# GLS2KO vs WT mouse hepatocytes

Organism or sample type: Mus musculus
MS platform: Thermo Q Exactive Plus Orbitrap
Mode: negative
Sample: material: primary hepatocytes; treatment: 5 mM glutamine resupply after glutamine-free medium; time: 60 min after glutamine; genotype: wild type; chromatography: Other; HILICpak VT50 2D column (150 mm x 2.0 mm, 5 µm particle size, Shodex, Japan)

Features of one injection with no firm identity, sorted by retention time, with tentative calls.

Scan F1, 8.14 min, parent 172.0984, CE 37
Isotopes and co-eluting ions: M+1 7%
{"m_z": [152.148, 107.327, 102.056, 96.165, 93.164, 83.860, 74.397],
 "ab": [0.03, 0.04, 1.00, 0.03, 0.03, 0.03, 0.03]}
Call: Ion C8H14NO3-, likely [M-H]- of C8H15NO3; structure open. Likely class: Carboxylic acids and derivatives. This scan alone may not settle the call.
Annotated peaks: 102.056 C4H8NO2- loss of C4H6O

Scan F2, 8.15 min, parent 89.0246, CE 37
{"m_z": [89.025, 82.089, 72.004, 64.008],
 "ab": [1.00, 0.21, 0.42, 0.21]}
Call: Composition C3H5O3-; not identified further.

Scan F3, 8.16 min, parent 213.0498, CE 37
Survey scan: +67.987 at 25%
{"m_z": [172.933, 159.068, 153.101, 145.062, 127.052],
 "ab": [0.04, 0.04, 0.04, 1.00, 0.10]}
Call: Likely Glutamine, NC(=O)CCC(N)C(=O)O (C5H10N2O3, [M-H+HCOONa]-). Another ion of the same compound would help confirm this.
Annotated peaks: 127.052 C5H7N2O2- (piece *C(=O)C(N)CCC(N)=O); 145.062 C5H9N2O3- loss of CHNaO2

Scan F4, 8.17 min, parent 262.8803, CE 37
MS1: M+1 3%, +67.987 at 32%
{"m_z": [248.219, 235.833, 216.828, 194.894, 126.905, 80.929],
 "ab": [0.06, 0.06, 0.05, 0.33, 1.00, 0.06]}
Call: Likely inorganic or metal-containing ion.

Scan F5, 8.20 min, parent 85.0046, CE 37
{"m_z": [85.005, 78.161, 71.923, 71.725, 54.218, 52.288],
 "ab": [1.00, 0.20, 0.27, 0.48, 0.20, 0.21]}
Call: Composition C2HN2O2-; not identified further. This scan alone may not settle the call. Much of the strong signal is not assigned to this ion.

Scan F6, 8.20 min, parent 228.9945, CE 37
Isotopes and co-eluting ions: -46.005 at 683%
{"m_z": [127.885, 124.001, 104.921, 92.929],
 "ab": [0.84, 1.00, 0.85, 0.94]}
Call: Likely inorganic or metal-containing ion.

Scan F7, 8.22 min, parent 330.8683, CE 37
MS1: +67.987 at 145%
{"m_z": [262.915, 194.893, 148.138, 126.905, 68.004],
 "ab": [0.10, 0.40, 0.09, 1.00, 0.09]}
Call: Likely inorganic or metal-containing ion.

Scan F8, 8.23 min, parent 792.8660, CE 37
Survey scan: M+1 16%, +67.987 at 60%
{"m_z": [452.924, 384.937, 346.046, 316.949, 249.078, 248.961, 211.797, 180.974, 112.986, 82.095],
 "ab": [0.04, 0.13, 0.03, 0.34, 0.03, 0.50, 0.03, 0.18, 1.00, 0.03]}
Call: Reads as salt cluster ion (C12H8O20F6Na9-).

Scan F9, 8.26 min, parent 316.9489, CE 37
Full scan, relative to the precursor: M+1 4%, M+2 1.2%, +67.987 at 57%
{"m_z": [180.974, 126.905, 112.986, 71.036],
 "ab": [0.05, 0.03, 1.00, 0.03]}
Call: Reads as salt cluster ion (C5HO6F6Na2-).

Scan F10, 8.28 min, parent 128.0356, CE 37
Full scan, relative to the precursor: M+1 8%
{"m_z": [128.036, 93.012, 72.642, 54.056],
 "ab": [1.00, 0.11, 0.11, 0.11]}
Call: Tentative composition C5H6NO3-. This scan alone may not settle the call.

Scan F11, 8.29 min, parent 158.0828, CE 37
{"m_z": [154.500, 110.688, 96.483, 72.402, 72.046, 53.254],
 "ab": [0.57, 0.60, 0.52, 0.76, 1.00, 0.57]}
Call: Tentative composition C7H12NO3-. This scan alone may not settle the call. Much of the strong signal is not assigned to this ion.

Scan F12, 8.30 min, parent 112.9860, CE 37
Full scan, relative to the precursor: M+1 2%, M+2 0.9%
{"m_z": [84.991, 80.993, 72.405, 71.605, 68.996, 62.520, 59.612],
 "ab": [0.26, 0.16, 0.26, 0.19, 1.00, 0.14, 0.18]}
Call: Ion C2F3O2-, likely [M-H]- of C2HF3O2; structure open.
Possible structures for C2HF3O2 [M-H]- (probability): Trifluoroacetic acid, O=C(O)C(F)(F)F, p=0.41; 2,2-difluoro-2-hydroxyacetyl fluoride, O=C(F)C(O)(F)F, p=0.25; not listed, p=0.34
Annotated peaks: 68.996 CF3- loss of CO2; 84.991 CF3O- loss of CO

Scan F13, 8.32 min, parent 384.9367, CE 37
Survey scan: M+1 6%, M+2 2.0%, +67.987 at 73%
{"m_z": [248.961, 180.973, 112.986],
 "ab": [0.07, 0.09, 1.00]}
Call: Reads as salt cluster ion (C6O6F9Na2-).

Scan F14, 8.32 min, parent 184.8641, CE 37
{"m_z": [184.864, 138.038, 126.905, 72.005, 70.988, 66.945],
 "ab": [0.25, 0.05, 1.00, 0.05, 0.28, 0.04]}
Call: Likely inorganic or metal-containing ion.

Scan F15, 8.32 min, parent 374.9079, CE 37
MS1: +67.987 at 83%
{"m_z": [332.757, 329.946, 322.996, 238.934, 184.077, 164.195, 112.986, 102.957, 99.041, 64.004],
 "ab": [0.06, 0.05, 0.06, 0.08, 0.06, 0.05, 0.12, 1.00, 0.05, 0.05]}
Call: Reads as salt cluster ion (C5H5O10ClNa5-). This scan alone may not settle the call.
